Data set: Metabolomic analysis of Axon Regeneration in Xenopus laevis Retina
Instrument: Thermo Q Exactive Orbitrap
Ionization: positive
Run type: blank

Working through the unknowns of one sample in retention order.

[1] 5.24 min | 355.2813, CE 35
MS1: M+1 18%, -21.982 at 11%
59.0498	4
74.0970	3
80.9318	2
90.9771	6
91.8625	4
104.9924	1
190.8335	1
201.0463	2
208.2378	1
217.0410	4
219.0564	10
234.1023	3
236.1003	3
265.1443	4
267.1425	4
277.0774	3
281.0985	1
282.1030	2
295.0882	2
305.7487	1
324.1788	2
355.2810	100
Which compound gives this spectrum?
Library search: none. No confident formula. By mass alone: 74.0970 C4H12N+.

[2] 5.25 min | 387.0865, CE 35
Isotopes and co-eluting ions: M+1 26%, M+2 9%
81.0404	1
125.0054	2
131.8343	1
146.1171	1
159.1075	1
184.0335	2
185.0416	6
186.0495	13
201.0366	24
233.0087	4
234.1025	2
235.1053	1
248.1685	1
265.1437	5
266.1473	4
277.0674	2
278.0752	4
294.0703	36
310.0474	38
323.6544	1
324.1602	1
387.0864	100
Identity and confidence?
Best ion formula, uncertain: C24H19OS2+.

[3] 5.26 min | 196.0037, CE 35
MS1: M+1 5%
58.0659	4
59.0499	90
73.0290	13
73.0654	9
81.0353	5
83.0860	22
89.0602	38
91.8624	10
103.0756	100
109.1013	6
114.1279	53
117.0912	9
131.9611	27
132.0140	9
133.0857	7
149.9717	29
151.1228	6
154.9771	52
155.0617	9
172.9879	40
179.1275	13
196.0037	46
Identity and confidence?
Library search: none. No confident formula.

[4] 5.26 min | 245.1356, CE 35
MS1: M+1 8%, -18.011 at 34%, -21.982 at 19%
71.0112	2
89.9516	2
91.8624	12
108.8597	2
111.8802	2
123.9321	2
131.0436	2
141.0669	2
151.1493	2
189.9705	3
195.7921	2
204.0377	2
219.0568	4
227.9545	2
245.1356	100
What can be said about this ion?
Ion formula C10H22NaO5+; adduct and structure open. This ion alone may not settle the call.

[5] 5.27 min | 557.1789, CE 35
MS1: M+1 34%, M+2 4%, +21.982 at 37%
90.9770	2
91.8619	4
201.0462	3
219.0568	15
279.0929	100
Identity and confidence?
Ion formula C36H31O2P2+; adduct and structure open.

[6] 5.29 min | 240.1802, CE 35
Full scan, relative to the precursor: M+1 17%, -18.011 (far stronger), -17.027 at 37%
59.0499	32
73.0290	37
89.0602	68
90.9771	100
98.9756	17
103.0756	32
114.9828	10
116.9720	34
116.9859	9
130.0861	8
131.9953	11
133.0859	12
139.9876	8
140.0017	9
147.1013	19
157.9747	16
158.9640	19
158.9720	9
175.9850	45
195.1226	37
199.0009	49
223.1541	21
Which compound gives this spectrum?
Likely formula C10H22O5 ([M+NH4]+, ion C10H26NO5+). Some main peaks are unassigned, so the spectrum may be mixed.

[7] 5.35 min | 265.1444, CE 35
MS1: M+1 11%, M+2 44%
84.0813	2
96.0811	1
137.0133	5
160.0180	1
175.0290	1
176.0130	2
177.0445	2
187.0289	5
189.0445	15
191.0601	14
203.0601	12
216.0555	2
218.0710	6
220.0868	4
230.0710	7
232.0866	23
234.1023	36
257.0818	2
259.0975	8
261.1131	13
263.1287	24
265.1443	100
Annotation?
Likely calcium adduct ion: CaC12H26O2Na+. Estimated probability 0.68.

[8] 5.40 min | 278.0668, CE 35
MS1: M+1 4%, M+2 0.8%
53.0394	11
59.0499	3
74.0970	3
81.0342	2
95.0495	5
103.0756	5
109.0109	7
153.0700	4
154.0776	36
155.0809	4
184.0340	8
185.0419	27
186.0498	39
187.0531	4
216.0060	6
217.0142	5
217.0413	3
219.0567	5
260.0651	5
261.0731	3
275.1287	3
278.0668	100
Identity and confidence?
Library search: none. Tentative formulas, best first: C14H16NOS2+ (score 0.10, explains 62%). By mass alone: 95.0495 C6H7O+, 74.0970 C4H12N+.

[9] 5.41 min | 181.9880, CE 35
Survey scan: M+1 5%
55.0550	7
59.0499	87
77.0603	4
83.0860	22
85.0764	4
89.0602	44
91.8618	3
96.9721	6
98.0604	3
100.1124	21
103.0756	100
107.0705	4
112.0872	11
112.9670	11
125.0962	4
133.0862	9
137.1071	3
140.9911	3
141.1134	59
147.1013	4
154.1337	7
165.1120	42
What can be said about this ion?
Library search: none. No confident formula.

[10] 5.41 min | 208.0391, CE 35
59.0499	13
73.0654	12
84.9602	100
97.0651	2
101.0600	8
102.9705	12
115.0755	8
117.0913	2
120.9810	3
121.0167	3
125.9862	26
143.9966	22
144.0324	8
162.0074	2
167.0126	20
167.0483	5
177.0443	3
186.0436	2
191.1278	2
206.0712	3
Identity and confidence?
Likely calcium adduct ion: CaC7H10N3O2+. Estimated probability 0.63. The spectrum may be mixed.

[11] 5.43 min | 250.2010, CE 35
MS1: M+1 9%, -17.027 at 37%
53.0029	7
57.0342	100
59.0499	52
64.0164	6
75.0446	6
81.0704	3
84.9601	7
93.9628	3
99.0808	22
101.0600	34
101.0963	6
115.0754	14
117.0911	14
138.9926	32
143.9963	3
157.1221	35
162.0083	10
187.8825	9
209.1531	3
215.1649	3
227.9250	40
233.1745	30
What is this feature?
Likely formula C12H24O4 ([M+NH4]+, ion C12H28NO4+). Estimated probability 0.83.
Fragment ions: m/z 53.0029 C3HO+ (C9H27NO3 lost) | m/z 57.0342 C3H5O+ (C9H23NO3 lost) | m/z 59.0499 C3H7O+ (C9H21NO3 lost) | m/z 75.0446 C3H7O2+ (C9H21NO2 lost) | m/z 99.0808 C6H11O+ (C6H17NO3 lost) | m/z 101.0600 C5H9O2+ (C7H19NO2 lost) | m/z 101.0963 C6H13O+ (C6H15NO3 lost) | m/z 115.0754 C6H11O2+ (C6H17NO2 lost) | m/z 117.0911 C6H13O2+ (C6H15NO2 lost) | m/z 157.1221 C9H17O2+ (C3H11NO2 lost) | m/z 233.1745 C12H25O4+ (NH3 lost)

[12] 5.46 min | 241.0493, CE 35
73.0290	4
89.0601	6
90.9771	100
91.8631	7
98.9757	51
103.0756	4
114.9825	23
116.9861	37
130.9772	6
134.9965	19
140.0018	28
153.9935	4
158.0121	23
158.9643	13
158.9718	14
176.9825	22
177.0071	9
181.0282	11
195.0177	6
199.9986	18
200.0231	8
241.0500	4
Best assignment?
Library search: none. No confident formula. Neutral losses: C2H4O2 to 181.0282. By mass alone: 89.0601 C4H9O2+.

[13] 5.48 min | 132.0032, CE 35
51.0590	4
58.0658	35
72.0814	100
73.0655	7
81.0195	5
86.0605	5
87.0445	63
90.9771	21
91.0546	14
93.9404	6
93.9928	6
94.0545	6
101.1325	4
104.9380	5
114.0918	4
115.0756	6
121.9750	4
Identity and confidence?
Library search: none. No confident formula.

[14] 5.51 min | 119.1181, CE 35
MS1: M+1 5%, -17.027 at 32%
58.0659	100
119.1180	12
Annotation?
Best ion formula, uncertain: C5H15N2O+. Estimated probability 0.83.
Fragment ions: m/z 58.0659 C3H8N+ (C2H7NO lost) | m/z 119.1180 C5H15N2O+ precursor

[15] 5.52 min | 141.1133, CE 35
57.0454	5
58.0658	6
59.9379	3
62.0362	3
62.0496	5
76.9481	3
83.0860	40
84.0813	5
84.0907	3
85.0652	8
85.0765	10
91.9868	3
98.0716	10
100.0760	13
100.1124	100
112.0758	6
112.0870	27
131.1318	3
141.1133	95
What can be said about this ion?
Best ion formula, uncertain: C6H13N4+. The call may need more than this one scan. The spectrum may be mixed.

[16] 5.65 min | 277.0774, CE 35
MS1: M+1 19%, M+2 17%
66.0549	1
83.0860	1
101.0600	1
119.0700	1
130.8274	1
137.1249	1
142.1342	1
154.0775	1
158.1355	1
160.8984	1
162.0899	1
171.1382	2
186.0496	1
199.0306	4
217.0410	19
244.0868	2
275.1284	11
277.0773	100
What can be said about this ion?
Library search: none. No confident formula. Neutral losses: C6H6 to 199.0306.

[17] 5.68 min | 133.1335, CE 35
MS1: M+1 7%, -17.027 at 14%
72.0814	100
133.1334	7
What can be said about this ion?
Likely formula C6H16N2O ([M+H]+, ion C6H17N2O+). Likely class: Organonitrogen compounds. A better scan would help confirm this. Estimated probability 0.81.
Fragment ions: m/z 72.0814 C4H10N+ (C2H7NO lost) | m/z 133.1334 C6H17N2O+ precursor
Structure candidates for C6H16N2O [M+H]+, most likely first: 2-(dimethylamino)-N,N-dimethylethanamine oxide, CN(C)CC[N+](C)(C)[O-] (in silico) 0.05 | 2-[2-(dimethylamino)ethoxy]ethanamine, CN(C)CCOCCN 0.05 | something else 0.90

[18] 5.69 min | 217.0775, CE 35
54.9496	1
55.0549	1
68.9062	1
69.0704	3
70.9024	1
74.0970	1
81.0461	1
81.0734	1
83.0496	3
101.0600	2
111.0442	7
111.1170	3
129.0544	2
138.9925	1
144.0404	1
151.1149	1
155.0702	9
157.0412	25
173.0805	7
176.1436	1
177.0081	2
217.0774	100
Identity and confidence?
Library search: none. No confident formula. By mass alone: 155.0702 C8H11O3+. The spectrum may be mixed.

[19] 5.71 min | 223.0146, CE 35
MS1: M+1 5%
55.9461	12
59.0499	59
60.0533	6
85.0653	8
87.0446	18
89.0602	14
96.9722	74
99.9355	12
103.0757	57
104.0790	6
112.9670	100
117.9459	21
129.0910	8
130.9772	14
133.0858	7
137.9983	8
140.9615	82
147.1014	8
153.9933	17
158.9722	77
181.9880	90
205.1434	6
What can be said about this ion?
Reads as inorganic or metal-containing ion. Estimated probability 0.80.

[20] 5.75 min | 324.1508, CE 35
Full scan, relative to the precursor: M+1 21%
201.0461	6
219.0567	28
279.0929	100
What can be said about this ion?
Best ion formula, uncertain: C20H23NOP+. Estimated probability 0.59.
Fragment ions: m/z 201.0461 C12H10OP+ (C8H13N lost) | m/z 279.0929 C18H16OP+ (C2H7N lost)

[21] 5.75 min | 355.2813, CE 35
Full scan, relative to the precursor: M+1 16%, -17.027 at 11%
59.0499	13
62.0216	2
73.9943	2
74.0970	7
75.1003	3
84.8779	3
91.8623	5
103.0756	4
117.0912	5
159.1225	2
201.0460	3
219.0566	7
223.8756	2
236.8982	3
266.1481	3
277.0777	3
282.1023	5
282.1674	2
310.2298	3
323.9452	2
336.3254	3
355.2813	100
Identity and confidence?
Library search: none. No confident formula. By mass alone: 117.0912 C6H13O2+, 103.0756 C5H11O2+, 74.0970 C4H12N+.

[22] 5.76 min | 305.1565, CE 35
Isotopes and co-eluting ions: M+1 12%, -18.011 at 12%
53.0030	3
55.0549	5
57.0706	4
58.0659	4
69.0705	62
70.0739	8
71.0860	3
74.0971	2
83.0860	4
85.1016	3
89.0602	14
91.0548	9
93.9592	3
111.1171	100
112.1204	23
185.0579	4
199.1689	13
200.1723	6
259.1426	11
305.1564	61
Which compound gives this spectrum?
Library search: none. No confident formula. By mass alone: 111.1171 C8H15+, 91.0548 C7H7+, 89.0602 C4H9O2+.
